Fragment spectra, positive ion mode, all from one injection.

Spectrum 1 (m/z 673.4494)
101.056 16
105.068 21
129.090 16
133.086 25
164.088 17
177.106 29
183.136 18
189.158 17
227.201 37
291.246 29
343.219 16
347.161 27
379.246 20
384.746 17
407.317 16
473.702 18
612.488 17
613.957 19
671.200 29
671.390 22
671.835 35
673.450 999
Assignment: Best ion formula, uncertain: C36H65O11+. This scan alone may not settle the call. Retention time: 403 s.

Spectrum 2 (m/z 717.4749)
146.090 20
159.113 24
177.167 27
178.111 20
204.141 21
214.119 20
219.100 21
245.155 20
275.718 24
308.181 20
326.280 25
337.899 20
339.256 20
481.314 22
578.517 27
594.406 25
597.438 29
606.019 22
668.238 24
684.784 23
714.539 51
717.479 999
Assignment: Best ion formula, uncertain: C38H69O12+. This scan alone may not settle the call. Retention time: 403 s.

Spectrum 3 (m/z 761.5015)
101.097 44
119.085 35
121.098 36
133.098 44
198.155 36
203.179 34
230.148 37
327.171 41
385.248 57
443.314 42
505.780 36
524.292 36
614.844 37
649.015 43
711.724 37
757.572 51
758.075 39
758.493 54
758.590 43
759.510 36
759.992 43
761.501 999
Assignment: Best ion formula, uncertain: C40H73O13+. This scan alone may not settle the call. Retention time: 403 s.

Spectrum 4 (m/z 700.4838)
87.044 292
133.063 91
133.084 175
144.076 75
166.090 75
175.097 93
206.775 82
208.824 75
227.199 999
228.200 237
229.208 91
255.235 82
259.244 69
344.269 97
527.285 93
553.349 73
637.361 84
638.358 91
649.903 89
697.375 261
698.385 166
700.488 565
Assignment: Small ions: 144.076 C5H10N3O2+, 87.044 C4H7O2+. Retention time: 404 s.

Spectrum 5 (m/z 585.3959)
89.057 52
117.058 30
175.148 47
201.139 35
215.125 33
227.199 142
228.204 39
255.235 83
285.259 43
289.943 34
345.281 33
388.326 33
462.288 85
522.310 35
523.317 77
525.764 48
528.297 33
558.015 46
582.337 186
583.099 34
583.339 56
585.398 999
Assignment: Best ion formula, uncertain: C32H57O9+. This scan alone may not settle the call. Retention time: 405 s.

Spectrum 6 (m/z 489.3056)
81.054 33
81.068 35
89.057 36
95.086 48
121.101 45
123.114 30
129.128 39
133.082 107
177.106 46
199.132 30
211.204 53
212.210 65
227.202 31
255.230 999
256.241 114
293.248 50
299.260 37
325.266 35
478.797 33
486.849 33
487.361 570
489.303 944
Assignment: Best ion formula, uncertain: C25H45O9+. This spectrum alone may not be enough to confirm it. (p = 0.72). Retention time: 405 s.
Annotated peaks: 489.303: C25H45O9+ precursor; 293.248: C19H33O2+; 255.230: C16H31O2+; 211.204: C14H27O+; 121.101: C9H13+; 95.086: C7H11+

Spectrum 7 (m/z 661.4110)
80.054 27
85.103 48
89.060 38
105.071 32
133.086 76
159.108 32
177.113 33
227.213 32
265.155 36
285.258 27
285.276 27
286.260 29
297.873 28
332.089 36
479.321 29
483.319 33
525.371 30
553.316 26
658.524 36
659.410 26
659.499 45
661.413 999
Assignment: Best ion formula, uncertain: C34H61O12+. This scan alone may not settle the call. Retention time: 406 s.

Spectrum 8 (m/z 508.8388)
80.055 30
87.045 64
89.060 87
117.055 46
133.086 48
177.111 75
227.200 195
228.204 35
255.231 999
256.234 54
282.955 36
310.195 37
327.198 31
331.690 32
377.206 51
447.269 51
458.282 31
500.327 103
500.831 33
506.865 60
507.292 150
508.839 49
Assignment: Small ions: 89.060 C4H9O2+, 87.045 C4H7O2+. Retention time: 407 s.

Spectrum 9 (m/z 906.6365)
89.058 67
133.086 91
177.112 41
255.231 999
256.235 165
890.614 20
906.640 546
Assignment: Likely CCCCCCCCCCCCCC(=O)OCCOCCOCCOCCOCCOCCOCCOCCOCCOCCOCCOCCOCCOCCOCCO or a close isomer (C44H88O17, [M+NH4]+). Class: Fatty Acyls. (p = 0.77). Retention time: 407 s.
Annotated peaks: 906.640: C44H92NO17+ precursor; 255.231: C16H31O2+; 177.112: C8H17O4+; 133.086: C6H13O3+
Possible structures for C44H88O17 [M+NH4]+ (probability): 0.77 CCCCCCCCCCCCCC(=O)OCCOCCOCCOCCOCCOCCOCCOCCOCCOCCOCCOCCOCCOCCOCCO; 0.23 something else

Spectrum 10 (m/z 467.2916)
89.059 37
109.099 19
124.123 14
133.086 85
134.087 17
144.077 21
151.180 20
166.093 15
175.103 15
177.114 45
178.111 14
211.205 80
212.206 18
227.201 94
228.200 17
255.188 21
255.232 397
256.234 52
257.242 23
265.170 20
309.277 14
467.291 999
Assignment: Best ion formula, uncertain: C28H39N2O4+. This scan alone may not settle the call. (p = 0.78). Retention time: 408 s.
Annotated peaks: 467.291: C28H39N2O4+ precursor; 265.170: C18H21N2+; 255.232: C16H31O2+; 227.201: C14H27O2+; 211.205: C14H27O+

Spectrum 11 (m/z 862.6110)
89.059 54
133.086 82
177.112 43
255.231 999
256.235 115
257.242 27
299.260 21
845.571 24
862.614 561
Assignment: Likely CCCCCCCCCCCCCC(=O)OCCOCCOCCOCCOCCOCCOCCOCCOCCOCCOCCOCCOCCOCCO or a close isomer (C42H84O16, [M+NH4]+). Class: Fatty Acyls. (p = 0.78). Retention time: 408 s.
Annotated peaks: 862.614: C42H88NO16+ precursor; 255.231: C16H31O2+; 177.112: C8H17O4+; 133.086: C6H13O3+; 89.059: C4H9O2+
Possible structures for C42H84O16 [M+NH4]+ (probability): 0.78 CCCCCCCCCCCCCC(=O)OCCOCCOCCOCCOCCOCCOCCOCCOCCOCCOCCOCCOCCOCCO; 0.22 something else

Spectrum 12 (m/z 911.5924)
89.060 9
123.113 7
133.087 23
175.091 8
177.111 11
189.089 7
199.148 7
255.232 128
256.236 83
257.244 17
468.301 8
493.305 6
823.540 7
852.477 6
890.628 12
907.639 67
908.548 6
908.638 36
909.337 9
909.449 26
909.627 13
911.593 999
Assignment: Likely CCCCCCCCCCCCCC(=O)OCCOCCOCCOCCOCCOCCOCCOCCOCCOCCOCCOCCOCCOCCOCCO or a close isomer (C44H88O17, [M+Na]+). Retention time: 408 s.

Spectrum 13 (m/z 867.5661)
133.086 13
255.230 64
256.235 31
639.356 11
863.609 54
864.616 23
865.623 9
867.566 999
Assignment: Best ion formula, uncertain: C42H84NaO16+. This ion alone may not settle the call. Retention time: 409 s.

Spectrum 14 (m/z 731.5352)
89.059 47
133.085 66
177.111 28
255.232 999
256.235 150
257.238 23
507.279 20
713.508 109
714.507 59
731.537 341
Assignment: Candidate ion formulas, none certain: C39H76N2O8P+ (77% of fragment height). Retention time: 411 s.

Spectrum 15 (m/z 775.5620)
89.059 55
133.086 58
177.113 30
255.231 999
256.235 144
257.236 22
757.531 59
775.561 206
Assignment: Best ion formula, uncertain: C39H81O14+. The selected precursor is its M+2 isotope peak. (p = 0.66). Retention time: 411 s.

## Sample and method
Sample origin: Homo sapiens
MS platform: maXis impact HD
Preparation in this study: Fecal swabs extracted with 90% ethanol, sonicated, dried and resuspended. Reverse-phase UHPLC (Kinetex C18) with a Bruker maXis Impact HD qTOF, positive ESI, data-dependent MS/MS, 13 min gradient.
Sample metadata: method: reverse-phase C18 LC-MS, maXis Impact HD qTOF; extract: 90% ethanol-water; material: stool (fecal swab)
Project: American Gut Phase 1 - Metabolomics
Tags: human, stool, fecal, metabolome
MassIVE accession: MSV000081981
